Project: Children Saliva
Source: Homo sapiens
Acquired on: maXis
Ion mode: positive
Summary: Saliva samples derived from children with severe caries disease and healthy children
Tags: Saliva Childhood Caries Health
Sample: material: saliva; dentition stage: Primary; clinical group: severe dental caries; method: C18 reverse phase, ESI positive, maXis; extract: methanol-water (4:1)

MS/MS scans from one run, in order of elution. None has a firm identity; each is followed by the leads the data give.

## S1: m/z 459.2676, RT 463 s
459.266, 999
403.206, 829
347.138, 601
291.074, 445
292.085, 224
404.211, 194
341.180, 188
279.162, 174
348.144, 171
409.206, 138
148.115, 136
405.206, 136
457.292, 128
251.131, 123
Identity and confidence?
Neutral losses: C4H8 to 403.206. Formula: undetermined. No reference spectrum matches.

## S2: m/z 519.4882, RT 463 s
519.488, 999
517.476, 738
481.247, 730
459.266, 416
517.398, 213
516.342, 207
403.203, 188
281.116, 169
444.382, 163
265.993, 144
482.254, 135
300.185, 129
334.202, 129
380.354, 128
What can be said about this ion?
Ion formula probably C33H63N2O2+. This scan alone may not settle the call. Some main peaks are unassigned, so the spectrum may be mixed.

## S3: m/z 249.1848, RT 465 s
161.096, 999 C11H13O+ (loss of C5H12O)
249.184, 690 C16H25O2+ (precursor)
176.120, 253 C12H16O+•
162.100, 83
118.076, 64
177.126, 27
Best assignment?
Likely formula C16H24O2 ([M+H]+, ion C16H25O2+). Confidence 0.75.

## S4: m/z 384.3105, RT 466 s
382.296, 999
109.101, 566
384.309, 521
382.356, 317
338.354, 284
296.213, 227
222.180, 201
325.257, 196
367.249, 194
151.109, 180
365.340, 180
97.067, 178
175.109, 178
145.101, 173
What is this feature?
Ion formula probably C22H42NO4+. This scan alone may not settle the call.

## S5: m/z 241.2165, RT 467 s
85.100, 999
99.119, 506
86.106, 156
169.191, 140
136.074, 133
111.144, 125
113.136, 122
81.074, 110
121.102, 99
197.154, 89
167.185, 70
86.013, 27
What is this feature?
Ion formula probably C15H29O2+. This scan alone may not settle the call. Some main peaks are unassigned, so the spectrum may be mixed.

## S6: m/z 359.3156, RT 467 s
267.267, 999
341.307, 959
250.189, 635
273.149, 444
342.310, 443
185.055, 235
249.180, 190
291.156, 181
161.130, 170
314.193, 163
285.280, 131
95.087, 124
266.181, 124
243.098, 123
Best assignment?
Likely formula C21H42O4 ([M+H]+, ion C21H43O4+).

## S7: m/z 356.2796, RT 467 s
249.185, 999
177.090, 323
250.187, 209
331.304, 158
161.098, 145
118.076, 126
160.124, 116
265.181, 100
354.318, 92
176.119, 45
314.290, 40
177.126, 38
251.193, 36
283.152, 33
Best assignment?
Ion formula probably C20H38NO4+. This scan alone may not settle the call. Some main peaks are unassigned, so the spectrum may be mixed.

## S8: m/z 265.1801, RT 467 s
177.091, 999 C11H13O2+ (loss of C5H12O)
265.179, 545 C16H25O3+ (precursor)
178.094, 132
151.111, 36
192.113, 34
247.236, 34
175.114, 31
197.191, 30
191.105, 29
83.085, 28
192.146, 26
248.112, 24
193.116, 23
195.176, 21
What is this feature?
Ion formula probably C16H25O3+. This scan alone may not settle the call. Confidence 0.72.

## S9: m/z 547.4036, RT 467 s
545.505, 999
529.391, 588 C30H57O5S+ (loss of H2O)
472.413, 281
530.396, 231
547.404, 162 C30H59O6S+ (precursor)
123.118, 141 C9H15+
310.305, 111
104.999, 95
473.410, 86
406.368, 63
271.170, 48 C18H23O2+
239.197, 47
531.393, 44
97.102, 43
Annotation?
Likely formula C30H58O6S ([M+H]+, ion C30H59O6S+). Confidence 0.85.

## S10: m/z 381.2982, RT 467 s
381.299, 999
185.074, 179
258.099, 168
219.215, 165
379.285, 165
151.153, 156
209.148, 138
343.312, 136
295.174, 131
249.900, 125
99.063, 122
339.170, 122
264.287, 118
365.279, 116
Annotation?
The ion is C21H42NaO4+. Another ion of the same compound would help confirm this. Some main peaks are unassigned, so the spectrum may be mixed.

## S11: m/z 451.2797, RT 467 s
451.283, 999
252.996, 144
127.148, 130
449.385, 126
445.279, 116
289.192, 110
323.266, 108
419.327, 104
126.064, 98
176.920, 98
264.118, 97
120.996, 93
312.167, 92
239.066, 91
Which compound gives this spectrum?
Formula: undetermined. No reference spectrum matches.

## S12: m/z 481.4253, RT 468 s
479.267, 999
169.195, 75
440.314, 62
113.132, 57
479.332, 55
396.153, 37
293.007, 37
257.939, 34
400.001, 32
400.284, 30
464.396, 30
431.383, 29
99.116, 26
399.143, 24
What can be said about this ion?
The ion is C30H57O4+. This scan alone may not settle the call. Some main peaks are unassigned, so the spectrum may be mixed.

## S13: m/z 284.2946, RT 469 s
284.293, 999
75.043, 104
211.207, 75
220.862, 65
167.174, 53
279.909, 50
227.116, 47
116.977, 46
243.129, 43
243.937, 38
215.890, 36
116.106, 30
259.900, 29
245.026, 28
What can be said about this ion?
Ion formula probably C18H38NO+.

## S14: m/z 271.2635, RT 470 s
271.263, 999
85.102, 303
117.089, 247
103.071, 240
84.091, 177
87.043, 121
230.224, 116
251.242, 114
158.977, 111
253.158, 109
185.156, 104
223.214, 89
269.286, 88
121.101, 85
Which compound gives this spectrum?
Likely formula C17H34O2 ([M+H]+, ion C17H35O2+).

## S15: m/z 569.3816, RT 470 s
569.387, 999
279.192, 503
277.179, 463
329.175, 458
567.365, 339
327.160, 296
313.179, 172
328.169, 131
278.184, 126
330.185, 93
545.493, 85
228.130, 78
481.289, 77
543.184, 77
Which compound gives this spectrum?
Ion formula probably C35H53O6+. This scan alone may not settle the call.

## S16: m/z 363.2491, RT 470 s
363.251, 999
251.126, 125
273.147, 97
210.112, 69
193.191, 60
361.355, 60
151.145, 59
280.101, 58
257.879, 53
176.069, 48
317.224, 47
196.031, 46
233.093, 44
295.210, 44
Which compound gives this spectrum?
Ion formula probably C20H36NaO4+. This scan alone may not settle the call.

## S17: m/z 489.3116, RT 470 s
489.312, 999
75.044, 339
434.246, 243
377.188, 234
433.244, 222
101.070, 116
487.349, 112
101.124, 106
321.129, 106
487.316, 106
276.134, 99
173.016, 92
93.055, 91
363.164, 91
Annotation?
Ion formula probably C29H46O4P+. This scan alone may not settle the call.

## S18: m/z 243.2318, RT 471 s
75.044, 999 C3H7O2+
85.101, 220 C6H13+
99.117, 141 C7H15+
127.149, 61 C9H19+
113.130, 55
86.104, 31
116.069, 26
75.074, 24
What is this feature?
Likely formula C15H30O2 ([M+H]+, ion C15H31O2+). This scan alone may not settle the call. Confidence 0.78.
Possible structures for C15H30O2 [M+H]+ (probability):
  Dodecyl propionate, CCCCCCCCCCCCOC(=O)CC 0.20
  10-methylundecyl propanoate, CCC(=O)OCCCCCCCCCC(C)C 0.03
  other 0.77

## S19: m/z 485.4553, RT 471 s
75.043, 999 C3H7O2+
243.230, 845
442.282, 447
169.194, 376 C12H25+
113.131, 329 C8H17+
85.102, 259 C6H13+
99.115, 202
127.148, 142 C9H19+
76.047, 94
284.261, 90
443.280, 68
422.267, 62
100.121, 55
137.130, 49
Which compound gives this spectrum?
Ion formula probably C30H61O4+. This scan alone may not settle the call. Confidence 0.85.

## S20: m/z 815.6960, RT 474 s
184.074, 999 C5H15NO4P+
815.699, 304 C47H96N2O6P+ (precursor)
813.682, 133
185.077, 59
812.698, 28
164.071, 21
184.109, 20
Which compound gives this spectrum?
Likely formula C47H95N2O6P ([M+H]+, ion C47H96N2O6P+). Confidence 0.74.

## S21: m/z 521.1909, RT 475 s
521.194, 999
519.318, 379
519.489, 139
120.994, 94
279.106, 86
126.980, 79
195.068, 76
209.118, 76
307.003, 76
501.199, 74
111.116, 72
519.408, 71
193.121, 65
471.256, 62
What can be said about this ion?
Formula: undetermined. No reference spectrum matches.

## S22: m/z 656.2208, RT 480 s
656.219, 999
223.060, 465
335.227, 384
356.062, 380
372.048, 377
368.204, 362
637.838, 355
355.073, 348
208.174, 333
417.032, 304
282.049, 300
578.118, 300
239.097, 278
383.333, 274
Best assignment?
Ion formula probably C29H38NO16+.

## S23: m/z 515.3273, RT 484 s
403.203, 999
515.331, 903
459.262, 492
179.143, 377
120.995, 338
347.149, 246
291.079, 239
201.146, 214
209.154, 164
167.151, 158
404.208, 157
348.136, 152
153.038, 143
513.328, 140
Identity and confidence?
Ion formula probably C31H48O4P+. This scan alone may not settle the call.

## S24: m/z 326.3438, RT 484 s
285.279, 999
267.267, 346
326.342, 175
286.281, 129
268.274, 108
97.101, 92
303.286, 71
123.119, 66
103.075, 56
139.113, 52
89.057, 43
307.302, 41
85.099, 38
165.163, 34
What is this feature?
Formula: undetermined. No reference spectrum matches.

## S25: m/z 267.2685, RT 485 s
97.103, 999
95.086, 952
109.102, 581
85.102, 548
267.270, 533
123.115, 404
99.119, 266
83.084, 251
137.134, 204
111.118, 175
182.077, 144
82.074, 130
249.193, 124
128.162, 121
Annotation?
The ion is C18H35O+.

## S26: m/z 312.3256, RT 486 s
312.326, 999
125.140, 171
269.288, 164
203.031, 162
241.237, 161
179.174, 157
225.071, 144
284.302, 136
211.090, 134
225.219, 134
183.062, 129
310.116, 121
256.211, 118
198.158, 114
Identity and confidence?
Ion formula probably C20H42NO+. This scan alone may not settle the call. Some main peaks are unassigned, so the spectrum may be mixed.

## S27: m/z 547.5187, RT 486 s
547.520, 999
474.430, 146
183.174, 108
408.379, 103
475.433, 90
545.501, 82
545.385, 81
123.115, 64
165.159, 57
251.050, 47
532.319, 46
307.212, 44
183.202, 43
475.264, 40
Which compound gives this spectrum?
Ion formula probably C35H67N2O2+. This scan alone may not settle the call.

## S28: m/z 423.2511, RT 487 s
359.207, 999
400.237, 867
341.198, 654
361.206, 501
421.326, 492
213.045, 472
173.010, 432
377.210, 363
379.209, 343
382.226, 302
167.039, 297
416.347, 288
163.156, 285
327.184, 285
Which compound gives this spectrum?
Neutral losses: C2H6O to 377.210. Formula: undetermined. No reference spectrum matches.

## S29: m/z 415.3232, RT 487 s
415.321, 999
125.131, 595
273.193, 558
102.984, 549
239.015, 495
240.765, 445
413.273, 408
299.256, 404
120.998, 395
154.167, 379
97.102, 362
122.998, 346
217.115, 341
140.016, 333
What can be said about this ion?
Ion formula probably C27H43O3+. This scan alone may not settle the call. Some main peaks are unassigned, so the spectrum may be mixed.
